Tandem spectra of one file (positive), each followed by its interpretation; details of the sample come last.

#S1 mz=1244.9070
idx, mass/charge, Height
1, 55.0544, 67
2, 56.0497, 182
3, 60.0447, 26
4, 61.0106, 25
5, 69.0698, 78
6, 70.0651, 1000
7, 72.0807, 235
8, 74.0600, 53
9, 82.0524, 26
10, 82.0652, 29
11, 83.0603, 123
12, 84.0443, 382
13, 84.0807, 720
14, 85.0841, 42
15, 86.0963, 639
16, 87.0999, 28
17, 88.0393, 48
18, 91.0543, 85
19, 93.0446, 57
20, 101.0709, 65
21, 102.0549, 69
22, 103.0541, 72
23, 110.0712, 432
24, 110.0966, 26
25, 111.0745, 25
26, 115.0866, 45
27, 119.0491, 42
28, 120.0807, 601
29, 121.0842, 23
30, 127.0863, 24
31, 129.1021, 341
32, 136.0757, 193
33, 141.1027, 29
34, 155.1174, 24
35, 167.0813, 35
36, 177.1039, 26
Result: By mass alone: 136.0757 C8H10NO+, 129.1021 C6H13N2O+, 120.0807 C8H10N+, 110.0712 C5H8N3+, 103.0541 C8H7+, 102.0549 C4H8NO2+, 101.0709 C4H9N2O+, 93.0446 C5H5N2+, 91.0543 C7H7+, 86.0963 C5H12N+, 84.0807 C5H10N+, 84.0443 C4H6NO+, 83.0603 C4H7N2+, 74.0600 C3H8NO+, 72.0807 C4H10N+, 70.0651 C4H8N+, 69.0698 C5H9+, 56.0497 C3H6N+, 55.0544 C4H7+. Often a marker: 136.0757 (tyrosine immonium), 120.0807 (phenylalanine immonium), 110.0712 (histidine immonium); isomers are possible. It comes off at 298 s.

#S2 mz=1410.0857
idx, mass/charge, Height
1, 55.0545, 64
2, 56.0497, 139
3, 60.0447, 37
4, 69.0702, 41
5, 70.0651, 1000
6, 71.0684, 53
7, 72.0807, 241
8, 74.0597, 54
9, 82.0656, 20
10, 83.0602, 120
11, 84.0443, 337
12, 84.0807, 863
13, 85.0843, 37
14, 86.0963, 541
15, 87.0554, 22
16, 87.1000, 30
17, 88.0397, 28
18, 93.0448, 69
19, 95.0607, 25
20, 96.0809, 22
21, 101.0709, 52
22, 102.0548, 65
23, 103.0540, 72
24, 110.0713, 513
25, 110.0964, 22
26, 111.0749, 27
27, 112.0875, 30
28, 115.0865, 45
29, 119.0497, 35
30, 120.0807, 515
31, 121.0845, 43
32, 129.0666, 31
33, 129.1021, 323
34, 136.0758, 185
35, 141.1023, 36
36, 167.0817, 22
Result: By mass alone: 136.0758 C8H10NO+, 129.1021 C6H13N2O+, 120.0807 C8H10N+, 110.0713 C5H8N3+, 103.0540 C8H7+, 102.0548 C4H8NO2+, 101.0709 C4H9N2O+, 93.0448 C5H5N2+, 86.0963 C5H12N+, 84.0807 C5H10N+, 84.0443 C4H6NO+, 83.0602 C4H7N2+, 74.0597 C3H8NO+, 72.0807 C4H10N+, 70.0651 C4H8N+, 56.0497 C3H6N+, 55.0545 C4H7+. Often a marker: 136.0758 (tyrosine immonium), 120.0807 (phenylalanine immonium), 110.0713 (histidine immonium); isomers are possible. It comes off at 298 s.

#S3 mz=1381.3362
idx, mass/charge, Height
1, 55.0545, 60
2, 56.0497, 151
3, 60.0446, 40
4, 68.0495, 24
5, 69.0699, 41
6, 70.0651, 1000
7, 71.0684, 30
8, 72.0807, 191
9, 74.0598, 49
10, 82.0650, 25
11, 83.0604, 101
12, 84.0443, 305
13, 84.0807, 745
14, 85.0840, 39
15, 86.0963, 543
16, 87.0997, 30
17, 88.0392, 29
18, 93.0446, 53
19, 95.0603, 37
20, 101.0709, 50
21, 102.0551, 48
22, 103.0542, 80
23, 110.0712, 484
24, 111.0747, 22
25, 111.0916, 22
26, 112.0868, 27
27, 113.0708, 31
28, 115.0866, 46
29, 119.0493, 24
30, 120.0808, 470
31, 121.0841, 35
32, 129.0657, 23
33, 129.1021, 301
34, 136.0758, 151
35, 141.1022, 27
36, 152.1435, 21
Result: By mass alone: 136.0758 C8H10NO+, 129.1021 C6H13N2O+, 120.0808 C8H10N+, 110.0712 C5H8N3+, 103.0542 C8H7+, 101.0709 C4H9N2O+, 93.0446 C5H5N2+, 86.0963 C5H12N+, 84.0807 C5H10N+, 84.0443 C4H6NO+, 83.0604 C4H7N2+, 72.0807 C4H10N+, 70.0651 C4H8N+, 56.0497 C3H6N+, 55.0545 C4H7+. Often a marker: 136.0758 (tyrosine immonium), 120.0808 (phenylalanine immonium), 110.0712 (histidine immonium); isomers are possible. It comes off at 299 s.

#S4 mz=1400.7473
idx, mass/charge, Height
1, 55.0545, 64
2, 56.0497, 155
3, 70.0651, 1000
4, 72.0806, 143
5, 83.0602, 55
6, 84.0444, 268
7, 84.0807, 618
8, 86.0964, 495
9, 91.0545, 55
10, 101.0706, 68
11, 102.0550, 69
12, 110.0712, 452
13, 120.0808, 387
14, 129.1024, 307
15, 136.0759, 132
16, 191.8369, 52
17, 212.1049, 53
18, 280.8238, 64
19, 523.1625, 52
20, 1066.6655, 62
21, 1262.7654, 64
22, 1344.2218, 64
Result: By mass alone: 136.0759 C8H10NO+, 129.1024 C6H13N2O+, 120.0808 C8H10N+, 110.0712 C5H8N3+, 102.0550 C4H8NO2+, 101.0706 C4H9N2O+, 91.0545 C7H7+, 86.0964 C5H12N+, 84.0807 C5H10N+, 84.0444 C4H6NO+, 83.0602 C4H7N2+, 72.0806 C4H10N+, 70.0651 C4H8N+, 56.0497 C3H6N+, 55.0545 C4H7+. Often a marker: 120.0808 (phenylalanine immonium), 110.0712 (histidine immonium), 86.0964 (leucine or isoleucine immonium); isomers are possible. It comes off at 300 s.

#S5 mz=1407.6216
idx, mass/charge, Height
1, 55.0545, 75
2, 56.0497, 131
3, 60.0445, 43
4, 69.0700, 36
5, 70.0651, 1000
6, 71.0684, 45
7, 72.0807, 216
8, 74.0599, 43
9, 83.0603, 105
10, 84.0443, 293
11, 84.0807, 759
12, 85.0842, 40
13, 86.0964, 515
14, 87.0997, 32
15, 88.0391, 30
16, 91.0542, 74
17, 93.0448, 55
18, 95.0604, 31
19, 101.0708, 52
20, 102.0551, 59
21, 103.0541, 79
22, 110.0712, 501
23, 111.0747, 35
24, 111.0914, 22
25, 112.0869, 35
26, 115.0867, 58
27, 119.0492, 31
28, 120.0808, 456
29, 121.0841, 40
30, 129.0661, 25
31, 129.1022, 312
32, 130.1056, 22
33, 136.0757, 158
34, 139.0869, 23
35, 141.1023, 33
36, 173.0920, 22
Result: By mass alone: 136.0757 C8H10NO+, 129.1022 C6H13N2O+, 120.0808 C8H10N+, 115.0867 C5H11N2O+, 110.0712 C5H8N3+, 103.0541 C8H7+, 102.0551 C4H8NO2+, 101.0708 C4H9N2O+, 93.0448 C5H5N2+, 91.0542 C7H7+, 86.0964 C5H12N+, 84.0807 C5H10N+, 84.0443 C4H6NO+, 83.0603 C4H7N2+, 72.0807 C4H10N+, 70.0651 C4H8N+, 56.0497 C3H6N+, 55.0545 C4H7+. Often a marker: 136.0757 (tyrosine immonium), 120.0808 (phenylalanine immonium), 110.0712 (histidine immonium); isomers are possible. It comes off at 300 s.

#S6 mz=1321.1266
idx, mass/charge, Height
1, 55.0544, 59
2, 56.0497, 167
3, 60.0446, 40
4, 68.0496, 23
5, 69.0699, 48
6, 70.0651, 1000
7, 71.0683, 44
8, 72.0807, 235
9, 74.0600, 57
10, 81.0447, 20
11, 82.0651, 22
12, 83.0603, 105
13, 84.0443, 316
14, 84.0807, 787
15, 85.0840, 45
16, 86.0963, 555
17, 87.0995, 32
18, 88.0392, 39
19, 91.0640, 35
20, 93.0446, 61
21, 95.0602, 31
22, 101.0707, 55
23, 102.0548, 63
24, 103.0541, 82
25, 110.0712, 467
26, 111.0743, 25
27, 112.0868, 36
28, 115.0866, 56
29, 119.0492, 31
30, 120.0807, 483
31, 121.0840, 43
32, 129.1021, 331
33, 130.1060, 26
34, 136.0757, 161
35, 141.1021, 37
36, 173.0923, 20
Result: By mass alone: 136.0757 C8H10NO+, 129.1021 C6H13N2O+, 120.0807 C8H10N+, 115.0866 C5H11N2O+, 110.0712 C5H8N3+, 103.0541 C8H7+, 102.0548 C4H8NO2+, 101.0707 C4H9N2O+, 93.0446 C5H5N2+, 86.0963 C5H12N+, 84.0807 C5H10N+, 84.0443 C4H6NO+, 83.0603 C4H7N2+, 74.0600 C3H8NO+, 72.0807 C4H10N+, 70.0651 C4H8N+, 56.0497 C3H6N+, 55.0544 C4H7+. Often a marker: 136.0757 (tyrosine immonium), 120.0807 (phenylalanine immonium), 110.0712 (histidine immonium); isomers are possible. It comes off at 300 s.

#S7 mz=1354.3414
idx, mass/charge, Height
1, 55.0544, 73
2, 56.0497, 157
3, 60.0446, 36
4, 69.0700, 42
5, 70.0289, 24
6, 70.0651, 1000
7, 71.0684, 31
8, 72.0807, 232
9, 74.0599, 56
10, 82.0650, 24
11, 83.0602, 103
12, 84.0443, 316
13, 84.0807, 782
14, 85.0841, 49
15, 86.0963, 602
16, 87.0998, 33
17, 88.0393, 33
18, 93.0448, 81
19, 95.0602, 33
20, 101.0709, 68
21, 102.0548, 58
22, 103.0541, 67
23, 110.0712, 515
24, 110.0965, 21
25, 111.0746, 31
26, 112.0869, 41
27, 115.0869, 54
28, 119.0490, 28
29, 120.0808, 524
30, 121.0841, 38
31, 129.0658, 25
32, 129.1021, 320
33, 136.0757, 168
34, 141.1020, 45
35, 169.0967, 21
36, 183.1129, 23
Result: By mass alone: 136.0757 C8H10NO+, 129.1021 C6H13N2O+, 120.0808 C8H10N+, 115.0869 C5H11N2O+, 110.0712 C5H8N3+, 103.0541 C8H7+, 102.0548 C4H8NO2+, 101.0709 C4H9N2O+, 93.0448 C5H5N2+, 86.0963 C5H12N+, 84.0807 C5H10N+, 84.0443 C4H6NO+, 83.0602 C4H7N2+, 74.0599 C3H8NO+, 72.0807 C4H10N+, 70.0651 C4H8N+, 56.0497 C3H6N+, 55.0544 C4H7+. Often a marker: 136.0757 (tyrosine immonium), 120.0808 (phenylalanine immonium), 110.0712 (histidine immonium); isomers are possible. It comes off at 301 s.

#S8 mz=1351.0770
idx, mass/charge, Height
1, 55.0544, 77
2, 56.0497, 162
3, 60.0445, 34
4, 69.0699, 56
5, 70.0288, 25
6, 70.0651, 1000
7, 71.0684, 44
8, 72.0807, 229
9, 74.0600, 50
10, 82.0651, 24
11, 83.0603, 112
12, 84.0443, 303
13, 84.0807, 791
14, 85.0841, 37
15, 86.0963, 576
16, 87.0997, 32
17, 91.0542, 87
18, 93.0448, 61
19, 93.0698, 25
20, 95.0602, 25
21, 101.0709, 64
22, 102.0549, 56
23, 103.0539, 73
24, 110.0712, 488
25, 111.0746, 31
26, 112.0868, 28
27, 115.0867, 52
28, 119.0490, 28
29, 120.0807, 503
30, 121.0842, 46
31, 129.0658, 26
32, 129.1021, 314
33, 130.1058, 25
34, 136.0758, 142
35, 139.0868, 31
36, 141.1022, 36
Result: By mass alone: 136.0758 C8H10NO+, 129.1021 C6H13N2O+, 120.0807 C8H10N+, 115.0867 C5H11N2O+, 110.0712 C5H8N3+, 103.0539 C8H7+, 102.0549 C4H8NO2+, 101.0709 C4H9N2O+, 93.0448 C5H5N2+, 91.0542 C7H7+, 86.0963 C5H12N+, 84.0807 C5H10N+, 84.0443 C4H6NO+, 83.0603 C4H7N2+, 74.0600 C3H8NO+, 72.0807 C4H10N+, 70.0651 C4H8N+, 69.0699 C5H9+, 56.0497 C3H6N+, 55.0544 C4H7+. Often a marker: 120.0807 (phenylalanine immonium), 110.0712 (histidine immonium), 86.0963 (leucine or isoleucine immonium); isomers are possible. It comes off at 301 s.

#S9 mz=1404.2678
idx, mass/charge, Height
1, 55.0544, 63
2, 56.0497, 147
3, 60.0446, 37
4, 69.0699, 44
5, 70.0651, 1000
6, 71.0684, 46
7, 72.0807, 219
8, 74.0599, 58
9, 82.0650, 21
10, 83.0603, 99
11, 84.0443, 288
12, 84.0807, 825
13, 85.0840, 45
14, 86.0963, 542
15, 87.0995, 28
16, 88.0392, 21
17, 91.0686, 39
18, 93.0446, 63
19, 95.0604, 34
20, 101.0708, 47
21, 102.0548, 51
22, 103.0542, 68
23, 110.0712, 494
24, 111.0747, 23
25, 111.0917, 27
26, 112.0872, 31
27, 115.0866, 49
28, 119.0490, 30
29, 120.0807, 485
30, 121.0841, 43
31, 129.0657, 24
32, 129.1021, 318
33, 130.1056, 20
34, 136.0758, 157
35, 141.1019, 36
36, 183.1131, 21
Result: By mass alone: 136.0758 C8H10NO+, 129.1021 C6H13N2O+, 120.0807 C8H10N+, 110.0712 C5H8N3+, 103.0542 C8H7+, 102.0548 C4H8NO2+, 93.0446 C5H5N2+, 86.0963 C5H12N+, 84.0807 C5H10N+, 84.0443 C4H6NO+, 83.0603 C4H7N2+, 74.0599 C3H8NO+, 72.0807 C4H10N+, 70.0651 C4H8N+, 56.0497 C3H6N+, 55.0544 C4H7+. Often a marker: 136.0758 (tyrosine immonium), 120.0807 (phenylalanine immonium), 110.0712 (histidine immonium); isomers are possible. It comes off at 302 s.

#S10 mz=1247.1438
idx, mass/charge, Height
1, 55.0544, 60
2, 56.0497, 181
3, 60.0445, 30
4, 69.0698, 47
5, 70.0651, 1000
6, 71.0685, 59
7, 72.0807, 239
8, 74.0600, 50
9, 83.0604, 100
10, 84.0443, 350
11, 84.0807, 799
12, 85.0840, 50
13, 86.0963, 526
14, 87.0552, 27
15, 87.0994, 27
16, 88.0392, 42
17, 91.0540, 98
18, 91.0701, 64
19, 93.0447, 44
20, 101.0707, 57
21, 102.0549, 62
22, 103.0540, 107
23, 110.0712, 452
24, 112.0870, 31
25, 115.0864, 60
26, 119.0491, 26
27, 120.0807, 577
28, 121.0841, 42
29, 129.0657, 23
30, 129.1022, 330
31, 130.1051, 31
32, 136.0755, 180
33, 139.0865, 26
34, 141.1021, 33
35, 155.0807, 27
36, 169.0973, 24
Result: By mass alone: 136.0755 C8H10NO+, 129.1022 C6H13N2O+, 120.0807 C8H10N+, 115.0864 C5H11N2O+, 110.0712 C5H8N3+, 103.0540 C8H7+, 102.0549 C4H8NO2+, 101.0707 C4H9N2O+, 91.0540 C7H7+, 86.0963 C5H12N+, 84.0807 C5H10N+, 84.0443 C4H6NO+, 83.0604 C4H7N2+, 74.0600 C3H8NO+, 72.0807 C4H10N+, 70.0651 C4H8N+, 56.0497 C3H6N+, 55.0544 C4H7+. Often a marker: 136.0755 (tyrosine immonium), 120.0807 (phenylalanine immonium), 110.0712 (histidine immonium); isomers are possible. It comes off at 302 s.

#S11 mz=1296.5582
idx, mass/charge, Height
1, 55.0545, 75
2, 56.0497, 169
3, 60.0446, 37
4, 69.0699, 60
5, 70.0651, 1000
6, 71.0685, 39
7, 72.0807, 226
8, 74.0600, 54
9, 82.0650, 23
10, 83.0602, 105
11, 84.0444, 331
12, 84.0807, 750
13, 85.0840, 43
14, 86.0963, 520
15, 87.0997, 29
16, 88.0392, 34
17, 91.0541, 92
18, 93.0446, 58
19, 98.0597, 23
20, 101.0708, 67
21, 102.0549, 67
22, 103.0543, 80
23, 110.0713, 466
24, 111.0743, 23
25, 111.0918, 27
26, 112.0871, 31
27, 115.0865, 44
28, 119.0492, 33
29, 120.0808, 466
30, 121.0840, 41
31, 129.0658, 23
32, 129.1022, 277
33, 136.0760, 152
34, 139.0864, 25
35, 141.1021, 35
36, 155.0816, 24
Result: By mass alone: 136.0760 C8H10NO+, 129.1022 C6H13N2O+, 120.0808 C8H10N+, 110.0713 C5H8N3+, 103.0543 C8H7+, 102.0549 C4H8NO2+, 101.0708 C4H9N2O+, 93.0446 C5H5N2+, 91.0541 C7H7+, 86.0963 C5H12N+, 84.0807 C5H10N+, 84.0444 C4H6NO+, 83.0602 C4H7N2+, 74.0600 C3H8NO+, 72.0807 C4H10N+, 70.0651 C4H8N+, 69.0699 C5H9+, 56.0497 C3H6N+, 55.0545 C4H7+. Often a marker: 136.0760 (tyrosine immonium), 120.0808 (phenylalanine immonium), 110.0713 (histidine immonium); isomers are possible. It comes off at 302 s.

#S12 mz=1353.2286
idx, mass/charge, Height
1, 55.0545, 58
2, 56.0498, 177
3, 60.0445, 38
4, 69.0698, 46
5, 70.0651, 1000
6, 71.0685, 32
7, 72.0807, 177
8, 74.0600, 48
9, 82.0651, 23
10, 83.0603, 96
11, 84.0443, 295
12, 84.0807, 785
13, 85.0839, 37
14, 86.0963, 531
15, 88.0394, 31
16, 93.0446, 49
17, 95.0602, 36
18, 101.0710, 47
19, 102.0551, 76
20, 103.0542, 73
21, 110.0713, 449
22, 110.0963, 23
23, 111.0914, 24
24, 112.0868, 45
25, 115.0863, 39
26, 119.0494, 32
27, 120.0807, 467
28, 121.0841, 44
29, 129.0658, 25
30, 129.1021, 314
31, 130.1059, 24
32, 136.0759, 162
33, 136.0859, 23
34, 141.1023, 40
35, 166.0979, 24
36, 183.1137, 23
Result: By mass alone: 136.0759 C8H10NO+, 129.1021 C6H13N2O+, 120.0807 C8H10N+, 110.0713 C5H8N3+, 103.0542 C8H7+, 102.0551 C4H8NO2+, 86.0963 C5H12N+, 84.0807 C5H10N+, 84.0443 C4H6NO+, 83.0603 C4H7N2+, 72.0807 C4H10N+, 70.0651 C4H8N+, 56.0498 C3H6N+, 55.0545 C4H7+. Often a marker: 136.0759 (tyrosine immonium), 120.0807 (phenylalanine immonium), 110.0713 (histidine immonium); isomers are possible. It comes off at 303 s.

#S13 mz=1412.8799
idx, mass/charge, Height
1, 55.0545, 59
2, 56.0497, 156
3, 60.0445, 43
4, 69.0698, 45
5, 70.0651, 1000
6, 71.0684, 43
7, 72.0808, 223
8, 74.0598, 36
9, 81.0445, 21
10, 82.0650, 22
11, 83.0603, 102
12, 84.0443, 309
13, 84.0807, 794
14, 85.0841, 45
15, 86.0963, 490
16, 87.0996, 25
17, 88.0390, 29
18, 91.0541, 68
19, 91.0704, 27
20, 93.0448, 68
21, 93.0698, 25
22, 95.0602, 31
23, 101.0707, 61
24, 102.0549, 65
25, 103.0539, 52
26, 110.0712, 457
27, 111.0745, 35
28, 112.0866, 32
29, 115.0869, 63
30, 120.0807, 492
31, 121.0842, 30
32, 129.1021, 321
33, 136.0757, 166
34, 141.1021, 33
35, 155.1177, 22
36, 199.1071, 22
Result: By mass alone: 136.0757 C8H10NO+, 129.1021 C6H13N2O+, 120.0807 C8H10N+, 115.0869 C5H11N2O+, 110.0712 C5H8N3+, 103.0539 C8H7+, 102.0549 C4H8NO2+, 101.0707 C4H9N2O+, 93.0448 C5H5N2+, 91.0541 C7H7+, 86.0963 C5H12N+, 84.0807 C5H10N+, 84.0443 C4H6NO+, 83.0603 C4H7N2+, 72.0808 C4H10N+, 70.0651 C4H8N+, 56.0497 C3H6N+, 55.0545 C4H7+. Often a marker: 136.0757 (tyrosine immonium), 120.0807 (phenylalanine immonium), 110.0712 (histidine immonium); isomers are possible. It comes off at 304 s.

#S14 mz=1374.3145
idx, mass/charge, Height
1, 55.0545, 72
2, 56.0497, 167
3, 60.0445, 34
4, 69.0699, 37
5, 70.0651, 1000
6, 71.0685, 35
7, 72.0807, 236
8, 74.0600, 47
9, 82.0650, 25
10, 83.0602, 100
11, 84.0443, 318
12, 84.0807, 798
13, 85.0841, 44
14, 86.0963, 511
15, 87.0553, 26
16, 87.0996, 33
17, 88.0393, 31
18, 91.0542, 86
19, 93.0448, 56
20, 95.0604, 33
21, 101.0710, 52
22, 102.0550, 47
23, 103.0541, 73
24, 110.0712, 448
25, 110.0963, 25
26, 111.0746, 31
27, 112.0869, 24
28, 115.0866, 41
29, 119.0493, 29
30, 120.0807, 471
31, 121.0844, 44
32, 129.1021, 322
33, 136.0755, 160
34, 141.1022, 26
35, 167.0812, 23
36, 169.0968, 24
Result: By mass alone: 136.0755 C8H10NO+, 129.1021 C6H13N2O+, 120.0807 C8H10N+, 110.0712 C5H8N3+, 103.0541 C8H7+, 101.0710 C4H9N2O+, 93.0448 C5H5N2+, 91.0542 C7H7+, 86.0963 C5H12N+, 84.0807 C5H10N+, 84.0443 C4H6NO+, 83.0602 C4H7N2+, 72.0807 C4H10N+, 70.0651 C4H8N+, 56.0497 C3H6N+, 55.0545 C4H7+. Often a marker: 136.0755 (tyrosine immonium), 120.0807 (phenylalanine immonium), 110.0712 (histidine immonium); isomers are possible. It comes off at 304 s.

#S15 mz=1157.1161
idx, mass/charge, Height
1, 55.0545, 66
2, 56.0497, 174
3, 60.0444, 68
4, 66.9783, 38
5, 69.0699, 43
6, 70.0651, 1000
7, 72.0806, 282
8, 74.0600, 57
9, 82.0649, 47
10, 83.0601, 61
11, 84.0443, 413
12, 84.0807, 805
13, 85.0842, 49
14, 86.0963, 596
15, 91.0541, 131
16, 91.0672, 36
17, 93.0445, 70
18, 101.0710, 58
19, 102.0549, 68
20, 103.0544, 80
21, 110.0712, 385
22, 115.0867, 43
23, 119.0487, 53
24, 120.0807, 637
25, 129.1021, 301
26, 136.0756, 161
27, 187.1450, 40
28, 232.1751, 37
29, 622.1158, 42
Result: By mass alone: 136.0756 C8H10NO+, 129.1021 C6H13N2O+, 120.0807 C8H10N+, 110.0712 C5H8N3+, 103.0544 C8H7+, 102.0549 C4H8NO2+, 101.0710 C4H9N2O+, 93.0445 C5H5N2+, 91.0541 C7H7+, 86.0963 C5H12N+, 84.0807 C5H10N+, 84.0443 C4H6NO+, 83.0601 C4H7N2+, 74.0600 C3H8NO+, 72.0806 C4H10N+, 70.0651 C4H8N+, 60.0444 C2H6NO+, 56.0497 C3H6N+, 55.0545 C4H7+. Often a marker: 136.0756 (tyrosine immonium), 120.0807 (phenylalanine immonium), 110.0712 (histidine immonium); isomers are possible. It comes off at 304 s.

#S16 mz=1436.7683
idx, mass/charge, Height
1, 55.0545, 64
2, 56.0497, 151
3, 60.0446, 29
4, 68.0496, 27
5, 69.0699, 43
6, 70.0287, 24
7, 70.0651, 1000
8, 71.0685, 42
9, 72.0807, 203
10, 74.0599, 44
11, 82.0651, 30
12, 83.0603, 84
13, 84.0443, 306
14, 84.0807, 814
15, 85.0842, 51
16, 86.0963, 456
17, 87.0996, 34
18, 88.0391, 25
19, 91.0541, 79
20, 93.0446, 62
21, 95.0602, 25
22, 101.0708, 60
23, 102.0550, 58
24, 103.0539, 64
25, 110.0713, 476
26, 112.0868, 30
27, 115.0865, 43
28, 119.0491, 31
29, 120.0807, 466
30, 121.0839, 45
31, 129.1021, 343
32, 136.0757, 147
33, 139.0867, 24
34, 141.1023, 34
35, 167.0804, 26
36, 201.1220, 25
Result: By mass alone: 136.0757 C8H10NO+, 129.1021 C6H13N2O+, 120.0807 C8H10N+, 110.0713 C5H8N3+, 103.0539 C8H7+, 102.0550 C4H8NO2+, 101.0708 C4H9N2O+, 93.0446 C5H5N2+, 91.0541 C7H7+, 86.0963 C5H12N+, 84.0807 C5H10N+, 84.0443 C4H6NO+, 83.0603 C4H7N2+, 72.0807 C4H10N+, 70.0651 C4H8N+, 56.0497 C3H6N+, 55.0545 C4H7+. Often a marker: 120.0807 (phenylalanine immonium), 110.0713 (histidine immonium), 86.0963 (leucine or isoleucine immonium); isomers are possible. It comes off at 304 s.

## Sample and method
Sample origin: Mus musculus
MS platform: Q Exactive
Extract: 70% methanol
Material: blood serum
Project: BAAT knockout mouse metabolome
Tags: Mouse, bile acid, BAAT
